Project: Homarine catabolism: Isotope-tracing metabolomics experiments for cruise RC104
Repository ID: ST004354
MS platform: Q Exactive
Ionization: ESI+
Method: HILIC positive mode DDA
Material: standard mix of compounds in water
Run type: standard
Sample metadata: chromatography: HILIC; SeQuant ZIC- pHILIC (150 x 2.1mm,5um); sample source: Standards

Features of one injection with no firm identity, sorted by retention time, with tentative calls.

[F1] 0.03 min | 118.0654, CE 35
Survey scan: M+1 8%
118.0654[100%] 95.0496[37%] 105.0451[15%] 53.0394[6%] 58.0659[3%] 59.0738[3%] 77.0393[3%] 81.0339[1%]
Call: Tentative composition C8H8N+.

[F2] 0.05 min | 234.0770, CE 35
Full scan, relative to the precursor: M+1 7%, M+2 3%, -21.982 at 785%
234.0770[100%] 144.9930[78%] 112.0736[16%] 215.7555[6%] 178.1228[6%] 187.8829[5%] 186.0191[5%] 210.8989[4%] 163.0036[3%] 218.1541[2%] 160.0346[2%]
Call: [M+Na]+ of C7H17NO4S; best candidate, uncertain: C[N+](C)(CCO)CCCS(=O)(=O)[O-]. Likely class: Organic sulfonic acids and derivatives. Confidence 0.54.
Structure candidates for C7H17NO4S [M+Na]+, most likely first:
C[N+](C)(CCO)CCCS(=O)(=O)[O-] (54%)
none of these (46%)
Peak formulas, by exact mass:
234.0770 = C7H17NNaO4S+ (precursor)
163.0036 = C3H8NaO4S+
144.9930 = C3H6NaO3S+
112.0736 = C4H11NNaO+

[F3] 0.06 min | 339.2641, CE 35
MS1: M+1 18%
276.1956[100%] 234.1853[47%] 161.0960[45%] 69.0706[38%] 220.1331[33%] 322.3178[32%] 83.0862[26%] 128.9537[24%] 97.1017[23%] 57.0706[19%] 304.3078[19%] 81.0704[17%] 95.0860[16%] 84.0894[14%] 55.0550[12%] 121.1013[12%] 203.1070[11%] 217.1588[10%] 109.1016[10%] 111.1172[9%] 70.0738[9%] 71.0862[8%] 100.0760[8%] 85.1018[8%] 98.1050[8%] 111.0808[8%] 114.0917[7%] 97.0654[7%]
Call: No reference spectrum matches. No confident formula. Small ions: 161.0960 C11H13O+, 121.1013 C9H13+, 114.0917 C6H12NO+, 111.1172 C8H15+, 111.0808 C7H11O+, 109.1016 C8H13+, 100.0760 C5H10NO+, 97.1017 C7H13+, 97.0654 C6H9O+, 95.0860 C7H11+, 85.1018 C6H13+, 83.0862 C6H11+, 81.0704 C6H9+.

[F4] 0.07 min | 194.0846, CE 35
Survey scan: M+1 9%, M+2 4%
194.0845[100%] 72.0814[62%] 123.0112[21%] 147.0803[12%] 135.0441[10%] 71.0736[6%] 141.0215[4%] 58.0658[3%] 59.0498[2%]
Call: Tentative composition C7H16NO3S+. Confidence 0.77.
Peak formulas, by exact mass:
194.0845 = C7H16NO3S+ (precursor)
123.0112 = C3H7O3S+
72.0814 = C4H10N+
58.0658 = C3H8N+

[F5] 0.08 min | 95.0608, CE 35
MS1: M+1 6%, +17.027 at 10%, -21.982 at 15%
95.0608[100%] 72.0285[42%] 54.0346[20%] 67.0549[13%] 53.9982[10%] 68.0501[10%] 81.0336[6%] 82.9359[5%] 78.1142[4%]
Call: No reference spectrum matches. No confident formula. Neutral losses: HCN to 68.0501. Small ions: 68.0501 C4H6N+.

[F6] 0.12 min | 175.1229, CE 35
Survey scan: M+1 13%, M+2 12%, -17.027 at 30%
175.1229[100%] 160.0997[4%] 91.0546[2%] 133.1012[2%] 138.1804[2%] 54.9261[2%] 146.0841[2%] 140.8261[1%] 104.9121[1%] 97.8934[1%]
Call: Tentative composition C11H15N2+. Confidence 0.85.
Structure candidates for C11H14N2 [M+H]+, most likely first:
3-ethyl-1-methylindol-2-amine, CCc1c(N)n(C)c2ccccc12 (22%)
4-ethyl-2,5-dimethyl-1H-benzimidazole, CCc1c(C)ccc2[nH]c(C)nc12 (4%)
none of these (74%)
Peak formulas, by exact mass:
175.1229 = C11H15N2+ (precursor)
160.0997 = C10H12N2+•
146.0841 = C9H10N2+•
133.1012 = C10H13+
91.0546 = C7H7+

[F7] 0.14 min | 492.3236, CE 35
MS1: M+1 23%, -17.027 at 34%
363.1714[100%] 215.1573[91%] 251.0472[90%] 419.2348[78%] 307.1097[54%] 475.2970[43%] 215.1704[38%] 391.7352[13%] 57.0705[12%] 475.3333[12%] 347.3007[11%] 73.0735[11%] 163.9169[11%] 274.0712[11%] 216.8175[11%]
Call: C28H47NO4P+; most likely C28H43O4P as [M+NH4]+. No structure assigned. Likely class: Organic phosphoric acids and derivatives. Confidence 0.78.
Structure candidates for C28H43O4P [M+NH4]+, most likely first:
bis(2,4-ditert-butylphenyl) hydrogen phosphate, CC(C)(C)c1ccc(OP(=O)(O)Oc2ccc(C(C)(C)C)cc2C(C)(C)C)c(C(C)(C)C)c1 (36%)
bis(2,6-ditert-butylphenyl) hydrogen phosphate, CC(C)(C)c1cccc(C(C)(C)C)c1OP(=O)(O)Oc1c(C(C)(C)C)cccc1C(C)(C)C (3%)
CC(C)(C)CC(C)(C)c1ccc(OP(=O)(O)Oc2ccc(C(C)(C)CC(C)(C)C)cc2)cc1 (3%)
none of these (58%)
Peak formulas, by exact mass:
475.2970 = C28H44O4P+
419.2348 = C24H36O4P+
307.1097 = C16H20O4P+
251.0472 = C12H12O4P+
57.0705 = C4H9+

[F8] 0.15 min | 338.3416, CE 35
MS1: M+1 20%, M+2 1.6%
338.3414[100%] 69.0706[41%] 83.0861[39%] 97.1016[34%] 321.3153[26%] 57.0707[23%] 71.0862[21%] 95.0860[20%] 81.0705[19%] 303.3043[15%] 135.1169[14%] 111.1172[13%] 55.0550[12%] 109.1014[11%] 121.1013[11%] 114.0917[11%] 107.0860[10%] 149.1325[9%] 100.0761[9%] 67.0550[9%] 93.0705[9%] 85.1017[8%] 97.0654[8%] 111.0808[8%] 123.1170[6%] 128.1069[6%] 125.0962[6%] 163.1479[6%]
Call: C22H44NO+; most likely C22H43NO as [M+H]+. No structure assigned. Likely class: Fatty Acyls. Confidence 0.94.
Peak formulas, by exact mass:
338.3414 = C22H44NO+ (precursor)
321.3153 = C22H41O+
163.1479 = C12H19+
149.1325 = C11H17+
135.1169 = C10H15+
128.1069 = C7H14NO+
125.0962 = C8H13O+
123.1170 = C9H15+
121.1013 = C9H13+
114.0917 = C6H12NO+
111.1172 = C8H15+
111.0808 = C7H11O+
109.1014 = C8H13+
107.0860 = C8H11+
100.0761 = C5H10NO+
97.1016 = C7H13+
97.0654 = C6H9O+
95.0860 = C7H11+
93.0705 = C7H9+
85.1017 = C6H13+
83.0861 = C6H11+
81.0705 = C6H9+
71.0862 = C5H11+
69.0706 = C5H9+
67.0550 = C5H7+
57.0707 = C4H9+
55.0550 = C4H7+
